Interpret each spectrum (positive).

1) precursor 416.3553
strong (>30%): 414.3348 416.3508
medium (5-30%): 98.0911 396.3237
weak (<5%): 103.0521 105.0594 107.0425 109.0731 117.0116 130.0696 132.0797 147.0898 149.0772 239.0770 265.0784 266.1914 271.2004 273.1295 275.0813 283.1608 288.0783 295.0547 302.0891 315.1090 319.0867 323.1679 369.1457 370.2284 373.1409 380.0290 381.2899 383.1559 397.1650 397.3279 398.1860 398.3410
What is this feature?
Tentative composition C27H46NO2+. This scan alone may not settle the call. Retention 12.6 min.

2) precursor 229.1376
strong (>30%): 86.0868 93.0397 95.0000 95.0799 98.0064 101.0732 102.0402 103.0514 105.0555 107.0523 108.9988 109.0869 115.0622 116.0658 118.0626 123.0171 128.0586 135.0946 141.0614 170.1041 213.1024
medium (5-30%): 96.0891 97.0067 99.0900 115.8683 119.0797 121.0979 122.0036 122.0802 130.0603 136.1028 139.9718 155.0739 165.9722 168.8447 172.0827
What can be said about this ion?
Fragments with one fitting formula: 122.0802 C4H12NO3+, 99.0900 C5H11N2+. Retention 12.8 min.

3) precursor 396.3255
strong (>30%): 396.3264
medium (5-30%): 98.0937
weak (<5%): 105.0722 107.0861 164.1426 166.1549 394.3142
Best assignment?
The ion is C27H42NO+. This scan alone may not settle the call. Retention 14.2 min.

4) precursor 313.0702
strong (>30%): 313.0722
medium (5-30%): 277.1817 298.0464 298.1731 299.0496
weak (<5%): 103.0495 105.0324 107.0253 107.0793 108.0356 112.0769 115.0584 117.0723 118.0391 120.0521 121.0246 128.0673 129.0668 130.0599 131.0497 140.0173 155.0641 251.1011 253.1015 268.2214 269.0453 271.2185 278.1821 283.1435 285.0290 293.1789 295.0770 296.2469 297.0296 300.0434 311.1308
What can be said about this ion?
Tentative composition C17H13O6+. Retention 13.6 min.

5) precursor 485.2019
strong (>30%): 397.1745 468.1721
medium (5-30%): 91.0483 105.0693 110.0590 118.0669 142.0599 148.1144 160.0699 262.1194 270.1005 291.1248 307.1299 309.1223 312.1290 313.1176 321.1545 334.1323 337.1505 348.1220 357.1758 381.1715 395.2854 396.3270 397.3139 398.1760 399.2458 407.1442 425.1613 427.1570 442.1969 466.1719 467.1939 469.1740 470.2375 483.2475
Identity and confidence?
Neutral losses: NH3 to 468.1721. Formula candidates: C24H29N4O7+ 0.59. Assuming C24H29N4O7+: assigned ions: 468.1721 C24H26N3O7+, 467.1939 C24H27N4O6+, 442.1969 C23H28N3O6+, 427.1570 C21H23N4O6+, 348.1220 C21H18NO4+, 334.1323 C23H16N3+, 160.0699 C5H10N3O3+, 142.0599 C5H8N3O2+, 110.0590 C6H8NO+, 105.0693 C8H9+, 91.0483 C2H7N2O2+. Retention 13.1 min.

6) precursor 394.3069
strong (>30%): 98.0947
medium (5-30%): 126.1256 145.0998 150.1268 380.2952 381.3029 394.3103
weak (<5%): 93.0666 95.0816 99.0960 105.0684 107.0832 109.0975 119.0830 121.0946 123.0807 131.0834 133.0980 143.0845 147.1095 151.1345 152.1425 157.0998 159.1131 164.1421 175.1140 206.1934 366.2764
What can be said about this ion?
Likely formula C27H39NO ([M+H]+, ion C27H40NO+). Likely class: Steroids and steroid derivatives. (p = 0.78). Retention 12.7 min.
Peak formulas, by exact mass: 394.3103 C27H40NO+ (precursor) | 380.2952 C26H38NO+ (loss of CH2) | 150.1268 C10H16N+ | 145.0998 C11H13+ | 126.1256 C8H16N+ | 107.0832 C8H11+ | 98.0947 C6H12N+

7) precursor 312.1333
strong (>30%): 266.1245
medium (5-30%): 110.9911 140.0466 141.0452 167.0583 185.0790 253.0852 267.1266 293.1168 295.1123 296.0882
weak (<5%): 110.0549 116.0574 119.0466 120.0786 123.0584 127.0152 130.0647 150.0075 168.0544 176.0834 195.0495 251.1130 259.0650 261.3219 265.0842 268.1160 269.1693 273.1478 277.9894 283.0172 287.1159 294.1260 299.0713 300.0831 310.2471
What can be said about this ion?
Neutral losses: CH2O2 to 266.1245. Formula candidates: C17H18N3O3+ 0.87. Top candidate: [M+H]+ of C17H17N3O3. Assuming C17H18N3O3+: peaks explained: 266.1245 C16H16N3O+, 253.0852 C16H13O3+, 167.0583 C11H7N2+, 141.0452 C9H5N2+. Retention 14.0 min.

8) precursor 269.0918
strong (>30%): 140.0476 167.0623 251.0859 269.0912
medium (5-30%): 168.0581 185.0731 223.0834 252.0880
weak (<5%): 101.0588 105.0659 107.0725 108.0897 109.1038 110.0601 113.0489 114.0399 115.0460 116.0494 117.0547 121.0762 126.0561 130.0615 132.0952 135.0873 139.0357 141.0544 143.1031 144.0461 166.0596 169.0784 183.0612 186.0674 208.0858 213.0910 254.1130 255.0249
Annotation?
Likely formula C15H12N2O3 ([M+H]+, ion C15H13N2O3+). Retention 14.2 min.

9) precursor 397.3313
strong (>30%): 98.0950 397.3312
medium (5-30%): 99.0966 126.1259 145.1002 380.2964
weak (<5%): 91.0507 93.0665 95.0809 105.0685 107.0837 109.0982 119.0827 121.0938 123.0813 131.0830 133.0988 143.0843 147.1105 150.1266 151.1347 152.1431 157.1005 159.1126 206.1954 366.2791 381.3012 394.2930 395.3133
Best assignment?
Fragments with one fitting formula: 147.1105 C6H15N2O2+, 126.1259 C8H16N+, 98.0950 C6H12N+. Retention 12.7 min.

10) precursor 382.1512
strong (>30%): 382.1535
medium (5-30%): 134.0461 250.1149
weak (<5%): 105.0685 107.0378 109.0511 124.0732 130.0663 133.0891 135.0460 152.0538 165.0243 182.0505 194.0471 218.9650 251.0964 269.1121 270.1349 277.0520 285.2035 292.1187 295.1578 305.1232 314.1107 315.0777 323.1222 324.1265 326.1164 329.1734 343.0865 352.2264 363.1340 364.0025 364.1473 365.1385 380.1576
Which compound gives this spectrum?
[M+H]+ of C16H23N5O4S; best candidate, uncertain: CSc1nc(NCC=C(C)C)c2ncn(C3OC(CO)C(O)C3O)c2n1. Likely class: Purine nucleosides. (p = 0.69). Retention 13.7 min.
Peak formulas, by exact mass: 382.1535 C16H24N5O4S+ (precursor) | 326.1164 C14H20N3O4S+ (loss of C2H4N2) | 295.1578 C14H23N4OS+ (loss of C2HNO3) | 251.0964 C11H15N4OS+ (loss of C5H9NO3) | 250.1149 C12H16N3O3+ (loss of C4H8N2OS) | 135.0460 C5H11O2S+ | 134.0461 C5H4N5+ | 109.0511 C4H5N4+ | 105.0685 C8H9+
Structure candidates for C16H23N5O4S [M+H]+, most likely first: CSc1nc(NCC=C(C)C)c2ncn(C3OC(CO)C(O)C3O)c2n1: 0.69 | something else: 0.31

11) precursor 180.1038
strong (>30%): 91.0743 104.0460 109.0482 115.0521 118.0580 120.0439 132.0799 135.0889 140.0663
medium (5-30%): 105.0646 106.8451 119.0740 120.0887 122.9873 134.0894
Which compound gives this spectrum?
Tentative composition C10H14NO2+. This scan alone may not settle the call. Some main peaks are unassigned, so the spectrum may be mixed. Retention 12.9 min.

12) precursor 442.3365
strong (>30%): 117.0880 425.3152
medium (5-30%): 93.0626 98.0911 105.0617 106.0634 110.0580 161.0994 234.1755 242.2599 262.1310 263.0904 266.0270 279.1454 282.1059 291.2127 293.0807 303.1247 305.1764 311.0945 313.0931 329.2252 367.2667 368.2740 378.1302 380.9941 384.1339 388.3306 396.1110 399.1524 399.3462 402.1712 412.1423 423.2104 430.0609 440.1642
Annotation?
Tentative composition C21H48NO8+. This scan alone may not settle the call. Some main peaks are unassigned, so the spectrum may be mixed. Retention 14.2 min.

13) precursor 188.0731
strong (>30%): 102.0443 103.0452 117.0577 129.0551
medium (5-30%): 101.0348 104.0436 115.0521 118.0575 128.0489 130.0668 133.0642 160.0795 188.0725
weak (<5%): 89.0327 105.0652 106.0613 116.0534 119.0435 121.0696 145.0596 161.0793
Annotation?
Formula candidates: C8H11FNO3+ 0.90. Top candidate: [M+H]+ of C8H10FNO3. Assuming C8H11FNO3+: fragment formulas: 133.0642 C6H10FO2+, 130.0668 C6H9FNO+, 129.0551 C6H9O3+, 128.0489 C6H7FNO+. Retention 13.1 min.

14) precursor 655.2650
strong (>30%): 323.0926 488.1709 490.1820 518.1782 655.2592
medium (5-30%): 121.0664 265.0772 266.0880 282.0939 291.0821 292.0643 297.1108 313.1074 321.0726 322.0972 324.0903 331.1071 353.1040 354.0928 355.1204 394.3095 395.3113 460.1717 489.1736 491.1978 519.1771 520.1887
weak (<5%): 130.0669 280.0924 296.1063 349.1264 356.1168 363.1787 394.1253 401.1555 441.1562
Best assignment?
Tentative composition C37H39N2O9+. (p = 0.51). Retention 12.5 min.
Peak formulas, by exact mass: 655.2592 C37H39N2O9+ (precursor) | 518.1782 C29H28NO8+ (loss of C8H11NO) | 488.1709 C28H26NO7+ (loss of C9H13NO2) | 394.1253 C22H20NO6+ | 355.1204 C26H15N2+ | 313.1074 C18H17O5+ | 297.1108 C18H17O4+ | 296.1063 C21H14NO+ | 292.0643 C10H14NO9+ | 282.0939 C13H16NO6+

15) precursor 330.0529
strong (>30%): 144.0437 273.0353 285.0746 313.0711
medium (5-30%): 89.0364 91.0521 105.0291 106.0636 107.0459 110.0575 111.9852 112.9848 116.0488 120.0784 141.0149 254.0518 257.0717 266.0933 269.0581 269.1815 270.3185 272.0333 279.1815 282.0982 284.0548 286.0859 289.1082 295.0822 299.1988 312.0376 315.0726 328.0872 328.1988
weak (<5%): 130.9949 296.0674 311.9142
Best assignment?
[M+H]+ of C15H11N3O4S; best candidate, uncertain: Indolokine A3, O=C(O)CNC(=O)c1csc(C(=O)c2c[nH]c3ccccc23)n1. This scan alone may not settle the call. (p = 0.65). Retention 13.1 min.
Peak formulas, by exact mass: 296.0674 C15H10N3O4+ (loss of H2S) | 272.0333 C14H10NO3S+ (loss of CH2N2O) | 266.0933 C15H12N3O2+ (loss of O2S) | 254.0518 C13H8N3O3+ (loss of C2H4OS) | 144.0437 C9H6NO+ (loss of C6H6N2O3S) | 116.0488 C8H6N+ | 112.9848 C4HO4+ | 111.9852 C4H2NOS+ | 106.0636 C7H8N+ | 105.0291 C2H5N2O3+ | 91.0521 C7H7+ | 89.0364 C7H5+
Structure candidates for C15H11N3O4S [M+H]+, most likely first: Indolokine A3, O=C(O)CNC(=O)c1csc(C(=O)c2c[nH]c3ccccc23)n1: 0.65 | something else: 0.35

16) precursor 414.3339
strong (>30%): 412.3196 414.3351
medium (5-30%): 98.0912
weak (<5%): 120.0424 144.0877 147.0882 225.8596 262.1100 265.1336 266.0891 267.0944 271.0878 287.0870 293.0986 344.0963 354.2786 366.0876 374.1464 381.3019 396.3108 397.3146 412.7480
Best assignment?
Tentative composition C27H44NO2+. This scan alone may not settle the call. Retention 13.1 min.

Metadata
Organism or sample type: Bacteria (unidentified marine isolate)
Instrument: micrOTOF-Q II
Preparation in this study: Cultures in A1 liquid medium extracted with ethyl acetate; reverse phase C18 LC-MS on micrOTOF-Q II, electrospray positive mode.
This injection: method: C18 reverse phase, ESI positive, micrOTOF-Q II; medium: A1 liquid medium; extract: ethyl acetate; insecticidal activity class: C; material: bacterial culture extract
Dataset: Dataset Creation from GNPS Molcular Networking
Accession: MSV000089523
